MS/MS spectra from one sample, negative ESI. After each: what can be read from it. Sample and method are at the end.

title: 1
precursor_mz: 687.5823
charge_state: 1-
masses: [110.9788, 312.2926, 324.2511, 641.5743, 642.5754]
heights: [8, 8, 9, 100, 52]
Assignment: Reads as inorganic or metal-containing ion. This scan alone may not settle the call. (p = 0.77). RT 644 s.

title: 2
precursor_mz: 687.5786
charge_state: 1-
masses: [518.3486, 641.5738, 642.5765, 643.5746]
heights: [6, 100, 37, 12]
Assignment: Reads as inorganic or metal-containing ion. (p = 0.80). RT 659 s.

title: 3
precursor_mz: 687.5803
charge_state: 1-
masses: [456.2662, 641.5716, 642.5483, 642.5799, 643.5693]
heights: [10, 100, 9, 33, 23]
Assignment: Reads as inorganic or metal-containing ion. (p = 0.80). RT 642 s.

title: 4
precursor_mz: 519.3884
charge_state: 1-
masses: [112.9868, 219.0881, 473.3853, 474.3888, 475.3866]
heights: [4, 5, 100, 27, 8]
annotation: [null, "C9H15O6-", "C27H53O6-", null, null]
Assignment: The ion is C28H55O8-. This scan alone may not settle the call. (p = 0.95). RT 633 s.

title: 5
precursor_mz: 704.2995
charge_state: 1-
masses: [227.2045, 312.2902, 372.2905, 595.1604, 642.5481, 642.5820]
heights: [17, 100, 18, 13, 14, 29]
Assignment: Candidate ion formulas, none certain: C28H50NO19- (score 0.16, explains 46%). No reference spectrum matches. RT 651 s.

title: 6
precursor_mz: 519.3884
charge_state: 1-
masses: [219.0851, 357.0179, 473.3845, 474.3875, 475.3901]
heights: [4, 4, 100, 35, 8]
annotation: [null, null, "C27H53O6-", null, null]
Assignment: Best ion formula, uncertain: C28H55O8-. This scan alone may not settle the call. (p = 0.84). RT 639 s.

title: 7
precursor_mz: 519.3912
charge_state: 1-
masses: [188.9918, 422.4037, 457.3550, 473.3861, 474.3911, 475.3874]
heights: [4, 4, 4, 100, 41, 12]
annotation: [null, null, "C26H49O6-", "C27H53O6-", null, null]
Assignment: Best ion formula, uncertain: C28H55O8-. (p = 0.72). RT 657 s.

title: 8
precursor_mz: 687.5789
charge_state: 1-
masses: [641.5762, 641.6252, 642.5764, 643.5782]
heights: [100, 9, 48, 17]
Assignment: Reads as inorganic or metal-containing ion. (p = 0.80). RT 654 s.

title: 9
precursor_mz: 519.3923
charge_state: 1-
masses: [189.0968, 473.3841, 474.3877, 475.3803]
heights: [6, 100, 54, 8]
annotation: [null, "C27H53O6-", null, null]
Assignment: Best ion formula, uncertain: C28H55O8-. This scan alone may not settle the call. (p = 0.84). RT 641 s.

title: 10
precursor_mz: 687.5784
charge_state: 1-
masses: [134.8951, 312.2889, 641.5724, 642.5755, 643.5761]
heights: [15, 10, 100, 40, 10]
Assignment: Reads as inorganic or metal-containing ion. (p = 0.80). RT 641 s.

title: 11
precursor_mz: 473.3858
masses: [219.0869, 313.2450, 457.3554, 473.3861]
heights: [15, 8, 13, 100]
annotation: ["C9H15O6-", null, "C26H49O6-", "precursor"]
Assignment: Best ion formula, uncertain: C27H53O6-. This ion alone may not settle the call. (p = 0.70). RT 654 s.

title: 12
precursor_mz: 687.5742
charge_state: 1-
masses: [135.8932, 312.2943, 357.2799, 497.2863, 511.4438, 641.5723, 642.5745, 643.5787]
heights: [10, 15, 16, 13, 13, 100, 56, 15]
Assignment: Reads as inorganic or metal-containing ion. (p = 0.80). RT 633 s.

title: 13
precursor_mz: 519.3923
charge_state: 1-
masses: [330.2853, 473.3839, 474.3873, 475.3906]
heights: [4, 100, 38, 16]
annotation: [null, "C27H53O6-", null, null]
Assignment: Best ion formula, uncertain: C28H55O8-. This scan alone may not settle the call. (p = 0.84). RT 643 s.

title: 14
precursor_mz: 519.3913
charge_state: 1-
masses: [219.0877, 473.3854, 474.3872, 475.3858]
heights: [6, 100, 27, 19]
annotation: ["C9H15O6-", "C27H53O6-", null, null]
Assignment: Best ion formula, uncertain: C28H55O8-. (p = 0.72). RT 656 s.

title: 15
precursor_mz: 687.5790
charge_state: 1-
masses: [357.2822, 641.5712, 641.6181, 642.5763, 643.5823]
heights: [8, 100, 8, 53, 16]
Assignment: Reads as inorganic or metal-containing ion. (p = 0.80). RT 656 s.

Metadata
Mass spectrometer: Bruker timsTOF
Sample metadata: run type: blank
Data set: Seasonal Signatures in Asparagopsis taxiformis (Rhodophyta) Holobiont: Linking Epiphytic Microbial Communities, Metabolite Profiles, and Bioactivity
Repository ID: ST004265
